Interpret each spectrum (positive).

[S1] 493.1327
56.9181	18
178.2290	26
198.0915	21
207.0428	20
254.8265	18
317.0996	1000 [C15H18NaO6+]
317.1498	133
350.9003	18
350.9272	18
493.1317	234 [C21H26NaO12+ (precursor)]
Call: Ion C21H26NaO12+, likely [M+Na]+ of C21H26O12; structure open. This scan alone may not settle the call. Estimated probability 0.70. CE 15.

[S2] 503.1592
178.2267	46
224.1981	26
258.9143	23
281.0522	28
295.7095	23
299.0617	90
306.3412	23
327.1261	296 [C19H20ClN2O+]
415.0352	38
503.1581	1000 [C25H28ClN2O7+ (precursor)]
Call: Ion C25H28ClN2O7+, likely [M+H]+ of C25H27ClN2O7; structure open. This scan alone may not settle the call. Estimated probability 0.77. CE 15.
Candidates for C25H27ClN2O7 [M+H]+, with the chance of each: O=C(O)C1OC(Oc2cnc3c(c2)CCc2cc(Cl)ccc2C3=C2CCNCC2)C(O)C(O)C1O (0.34) | something else (0.66)

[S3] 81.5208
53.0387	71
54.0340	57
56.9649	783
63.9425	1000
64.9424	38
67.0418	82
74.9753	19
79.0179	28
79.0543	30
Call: No confident formula. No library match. CE 40.

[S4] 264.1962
58.0654	1000 [C3H8N+]
126.0219	79
222.8996	95
223.0279	90
223.0644	61
239.0963	68
241.0388	297
241.0751	297
259.8818	61
264.1953	166 [C16H26NO2+ (precursor)]
Call: [M+H]+ of C16H25NO2; best candidate, uncertain: Tramadol, COc1cccc(C2(O)CCCCC2CN(C)C)c1. Estimated probability 0.54. CE 20.
Candidates for C16H25NO2 [M+H]+, with the chance of each: Tramadol, COc1cccc(C2(O)CCCCC2CN(C)C)c1 (0.54) | Desvenlafaxine, CN(C)CC(c1ccc(O)cc1)C1(O)CCCCC1 (0.06) | CC1CCCC(CN(C)C)C1(O)c1cccc(O)c1 (0.04) | something else (0.36)

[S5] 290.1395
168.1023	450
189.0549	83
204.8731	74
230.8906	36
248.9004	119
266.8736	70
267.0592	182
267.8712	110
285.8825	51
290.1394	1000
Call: [M+H]+ of C16H19NO4; best candidate, uncertain: Benzoylecgonine, CN1C2CCC1C(C(=O)O)C(OC(=O)c1ccccc1)C2. CE 20.

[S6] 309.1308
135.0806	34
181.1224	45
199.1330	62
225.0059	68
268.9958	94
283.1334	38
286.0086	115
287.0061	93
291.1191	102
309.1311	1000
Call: By mass alone: 135.0806 C9H11O+. No confident formula. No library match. CE 20.

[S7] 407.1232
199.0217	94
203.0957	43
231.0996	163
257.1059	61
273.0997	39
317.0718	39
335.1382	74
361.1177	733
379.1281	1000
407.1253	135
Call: Neutral losses: CO to 379.1281, CH2O2 to 361.1177. No confident formula. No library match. CE 20.

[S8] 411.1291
141.0184	73 [C6H5O4+]
161.0961	72 [C11H13O+]
207.1019	1000 [C12H15O3+]
235.0594	68
235.0965	376 [C13H15O4+]
235.1167	63
235.1329	79 [C14H19O3+]
276.0691	66
394.0753	62
411.1270	69 [C19H23O10+ (precursor)]
Call: Tentative composition C19H23O10+. Possibly formed in the source. Estimated probability 0.62. CE 20.

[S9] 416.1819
89.0596	72
133.0858	67
148.1121	103 [C10H14N+]
208.0604	142 [C10H10NO4+]
240.1017	35 [C15H14NO2+]
341.1498	288 [C19H21N2O4+ (C2H5NO2 lost)]
355.1653	76 [C20H23N2O4+ (CH3NO2 lost)]
372.1919	61 [C20H26N3O4+ (CO2 lost)]
393.0962	67
416.1816	1000 [C21H26N3O6+ (precursor)]
Call: Tentative composition C21H26N3O6+. This scan alone may not settle the call. Estimated probability 0.80. CE 20.

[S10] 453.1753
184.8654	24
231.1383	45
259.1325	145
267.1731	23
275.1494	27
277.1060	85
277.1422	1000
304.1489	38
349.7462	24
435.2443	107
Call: The ion is C22H29O10+. Another ion of the same compound would help confirm this. CE 20.

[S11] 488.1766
72.9194	41
101.9758	37
149.8167	44
178.2266	122
184.0314	38
191.0703	47 [C11H11O3+]
221.8991	40
233.2067	41
277.1071	1000 [C15H17O5+]
312.1232	135 [C18H18NO4+]
Call: Ion C21H30NO12+, likely [M+NH4]+ of C21H26O12; structure open. Estimated probability 0.90. CE 20.

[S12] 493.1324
126.0912	45
164.0703	36
178.1806	18
273.2872	15
299.1384	19
302.0103	18
317.0655	28
317.0997	1000 [C15H18NaO6+]
317.1495	333
493.1326	37 [C21H26NaO12+ (precursor)]
Call: Tentative composition C21H26NaO12+. This scan alone may not settle the call. Estimated probability 0.73. CE 20.

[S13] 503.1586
274.1229	94 [C19H16NO+]
275.1307	1000 [C16H20ClN2+]
295.0761	17
298.0996	241 [C18H17ClNO+]
310.0996	357 [C19H17ClNO+]
327.1262	594 [C19H20ClN2O+]
Call: Tentatively O=C(O)C1OC(Oc2cnc3c(c2)CCc2cc(Cl)ccc2C3=C2CCNCC2)C(O)C(O)C1O or a related isomer (C25H27ClN2O7, [M+H]+). Estimated probability 0.52. CE 40.
Candidates for C25H27ClN2O7 [M+H]+, with the chance of each: O=C(O)C1OC(Oc2cnc3c(c2)CCc2cc(Cl)ccc2C3=C2CCNCC2)C(O)C(O)C1O (0.52) | something else (0.48)

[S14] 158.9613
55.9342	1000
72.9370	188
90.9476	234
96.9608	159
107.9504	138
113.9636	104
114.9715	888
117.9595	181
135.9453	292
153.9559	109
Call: Likely inorganic or metal-containing ion. Estimated probability 0.80. CE 25.

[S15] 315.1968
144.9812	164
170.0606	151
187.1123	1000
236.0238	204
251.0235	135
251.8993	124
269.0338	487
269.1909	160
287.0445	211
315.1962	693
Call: The ion is C20H27O3+. This scan alone may not settle the call. CE 25.

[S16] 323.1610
124.0761	199 [C7H10NO+]
164.0711	908 [C9H10NO2+]
182.0816	1000 [C9H12NO3+]
233.0702	85
258.8443	101
259.8424	91
276.8557	134
277.0965	410
277.8532	260
300.8701	61
Call: Ion C16H23N2O5+, likely [M+H]+ of C16H22N2O5; structure open. This scan alone may not settle the call. Estimated probability 0.71. CE 25.

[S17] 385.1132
81.0336	160 [C5H5O+]
141.0181	86 [C6H5O4+]
167.0702	140 [C9H11O3+]
181.0860	64 [C10H13O3+]
191.0703	274 [C11H11O3+]
209.0263	61
209.0809	1000 [C11H13O4+]
209.1150	714
281.0951	91
299.1055	62
Call: Ion C17H21O10+, likely [M+H]+ of C17H20O10; structure open. Estimated probability 0.81. CE 25.

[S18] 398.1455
149.0238	28
204.1020	73 [C12H14NO2+]
222.1130	1000 [C12H16NO3+]
222.1495	36
241.0752	78
259.0851	26
283.0862	44
287.1606	26
331.0062	25
382.7065	25
Call: Tentative composition C18H24NO9+. Another ion of the same compound would help confirm this. Estimated probability 0.87. CE 25.

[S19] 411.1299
119.0857	57 [C9H11+]
141.0184	57 [C6H5O4+]
161.0963	128 [C11H13O+]
189.0915	207 [C12H13O2+]
207.1020	1000 [C12H15O3+]
235.0609	54 [C12H11O5+]
235.0968	350 [C13H15O4+]
276.0697	51
322.0758	64
411.1293	92 [C19H23O10+ (precursor)]
Call: Tentative composition C19H23O10+. Possibly formed in the source. Estimated probability 0.62. CE 25.

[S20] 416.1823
89.0596	118
133.0857	84
148.1122	160 [C10H14N+]
208.0605	265 [C10H10NO4+]
240.1590	72 [C13H22NO3+]
295.1443	194 [C18H19N2O2+]
313.1543	187 [C18H21N2O3+]
341.1496	1000 [C19H21N2O4+ (C2H5NO2 lost)]
355.1648	93 [C20H23N2O4+ (CH3NO2 lost)]
416.1815	886 [C21H26N3O6+ (precursor)]
Call: Tentative composition C21H26N3O6+. This scan alone may not settle the call. Estimated probability 0.80. CE 25.

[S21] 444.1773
118.8791	25
120.0807	34
136.0757	157 [C8H10NO+]
166.0861	89 [C9H12NO2+]
178.2240	33
179.7904	24
205.0970	35
233.0933	28
251.1029	1000 [C12H15N2O4+]
279.0977	60 [C13H15N2O5+]
Call: Tentatively Asp-Tyr-Phe, NC(CC(=O)O)C(=O)NC(Cc1ccc(O)cc1)C(=O)NC(Cc1ccccc1)C(=O)O or a related isomer (C22H25N3O7, [M+H]+). Estimated probability 0.70. CE 25.
Candidates for C22H25N3O7 [M+H]+, with the chance of each: Asp-Tyr-Phe, NC(CC(=O)O)C(=O)NC(Cc1ccc(O)cc1)C(=O)NC(Cc1ccccc1)C(=O)O (0.70) | something else (0.30)

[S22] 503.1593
253.0921	23
275.1313	77 [C16H20ClN2+]
310.1009	26
327.1266	1000 [C19H20ClN2O+]
327.1584	30
402.0870	59
436.4740	22
463.2722	27
498.5760	24
503.1599	171 [C25H28ClN2O7+ (precursor)]
Call: [M+H]+ of C25H27ClN2O7; probably O=C(O)C1OC(Oc2cnc3c(c2)CCc2cc(Cl)ccc2C3=C2CCNCC2)C(O)C(O)C1O or a near isomer. Estimated probability 0.82. CE 25.
Candidates for C25H27ClN2O7 [M+H]+, with the chance of each: O=C(O)C1OC(Oc2cnc3c(c2)CCc2cc(Cl)ccc2C3=C2CCNCC2)C(O)C(O)C1O (0.82) | something else (0.18)

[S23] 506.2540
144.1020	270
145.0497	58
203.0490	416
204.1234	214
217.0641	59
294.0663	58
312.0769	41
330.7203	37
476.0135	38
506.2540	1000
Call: By mass alone: 145.0497 C6H9O4+, 144.1020 C7H14NO2+. No confident formula. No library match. CE 25.

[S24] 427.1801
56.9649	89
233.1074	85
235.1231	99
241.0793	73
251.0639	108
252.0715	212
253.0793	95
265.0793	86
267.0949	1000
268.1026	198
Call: Ranked ion formulas (unconfirmed): C22H27N4O3S+ (86% of fragment height). If right, neutral C22H26N4O3S, [M+H]+. Assuming C22H27N4O3S+: peaks explained: 267.0949 C16H15N2S+, 265.0793 C16H13N2S+, 253.0793 C15H13N2S+, 251.0639 C15H11N2S+, 241.0793 C14H13N2S+. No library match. CE 80.

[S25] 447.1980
55.0544	305 [C4H7+]
56.0495	148 [C3H6N+]
56.9650	228
79.0543	74 [C6H7+]
83.0606	246 [C4H7N2+]
84.0446	1000 [C4H6NO+]
84.9596	61
85.0285	76 [C4H5O2+]
91.0542	93 [C7H7+]
105.0697	94 [C8H9+]
Call: The ion is C19H31N2O10+. This scan alone may not settle the call. Estimated probability 0.97. CE 80.

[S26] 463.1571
145.8891	36
150.8586	34
197.7678	43
287.1252	824 [C15H20NaO4+]
291.3235	34
422.0884	48
442.3721	39
445.1431	41
457.6781	39
463.1571	1000 [C21H28NaO10+ (precursor)]
Call: Tentative composition C21H28NaO10+. This scan alone may not settle the call. Estimated probability 0.72. CE 10.

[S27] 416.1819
84.0810	399 [C5H10N+]
94.0651	156 [C6H8N+]
146.0968	229 [C10H12N+]
148.1119	135 [C10H14N+]
151.0392	668 [C8H7O3+]
212.0706	190 [C13H10NO2+]
226.0861	159 [C14H12NO2+]
230.0814	275 [C13H12NO3+]
278.1179	163 [C18H16NO2+]
295.1443	1000 [C18H19N2O2+]
Call: Tentative composition C21H26N3O6+. Estimated probability 0.82. CE 50.

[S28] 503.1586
299.0623	8
327.1261	349 [C19H20ClN2O+]
503.1582	1000 [C25H28ClN2O7+ (precursor)]
Call: Tentatively O=C(O)C1OC(Oc2cnc3c(c2)CCc2cc(Cl)ccc2C3=C2CCNCC2)C(O)C(O)C1O or a related isomer (C25H27ClN2O7, [M+H]+). Estimated probability 0.69. CE 15.
Candidates for C25H27ClN2O7 [M+H]+, with the chance of each: O=C(O)C1OC(Oc2cnc3c(c2)CCc2cc(Cl)ccc2C3=C2CCNCC2)C(O)C(O)C1O (0.69) | something else (0.31)

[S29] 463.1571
85.0285	75 [C4H5O2+]
178.2270	95
203.0702	572 [C12H11O3+]
245.0691	121
264.0405	63
267.0585	107
269.0332	122
287.1254	1000 [C15H20NaO4+]
298.1540	78
304.0813	61
Call: Tentative composition C21H28NaO10+. Estimated probability 0.73. CE 40.

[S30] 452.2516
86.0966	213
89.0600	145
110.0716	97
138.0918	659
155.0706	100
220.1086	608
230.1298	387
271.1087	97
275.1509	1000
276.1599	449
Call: By mass alone: 155.0706 C8H11O3+, 138.0918 C8H12NO+, 110.0716 C5H8N3+, 89.0600 C4H9O2+, 86.0966 C5H12N+. No confident formula. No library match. CE 40.

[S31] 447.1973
83.0606	280 [C4H7N2+]
84.0446	1000 [C4H6NO+]
97.1012	108 [C7H13+]
125.0959	240 [C8H13O+]
129.0659	175 [C5H9N2O2+]
130.0499	517 [C5H8NO3+]
142.1225	216 [C8H16NO+]
243.0900	123 [C14H13NO3+•]
271.0930	113 [C11H15N2O6+]
288.0714	366 [C11H14NO8+]
Call: Tentative composition C19H31N2O10+. Estimated probability 0.82. CE 40.

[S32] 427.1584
71.0857	65 [C5H11+]
78.8955	51
85.0287	48 [C4H5O2+]
100.0216	54
178.2281	116
201.2210	48
224.8937	53
251.0940	61
251.1261	1000 [C12H20NaO4+]
269.1232	69 [C10H21O8+]
Call: Tentative composition C18H28NaO10+. Estimated probability 0.68. CE 40.

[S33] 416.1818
84.0807	101 [C5H10N+]
151.0389	181 [C8H7O3+]
162.0547	138 [C9H8NO2+]
168.0578	121 [C12H8O+•]
230.0805	163
244.0965	117 [C14H14NO3+]
295.1441	1000 [C18H19N2O2+]
296.1276	84
313.1542	85 [C18H21N2O3+]
341.1495	166 [C19H21N2O4+ (C2H5NO2 lost)]
Call: Tentative composition C21H26N3O6+. Estimated probability 0.82. CE 40.

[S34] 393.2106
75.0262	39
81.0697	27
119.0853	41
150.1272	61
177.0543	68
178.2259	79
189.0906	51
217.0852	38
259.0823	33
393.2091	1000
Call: The ion is C16H34NaO9+. Another ion of the same compound would help confirm this. CE 40.

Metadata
Organism listed for the study: Homo sapiens
Project: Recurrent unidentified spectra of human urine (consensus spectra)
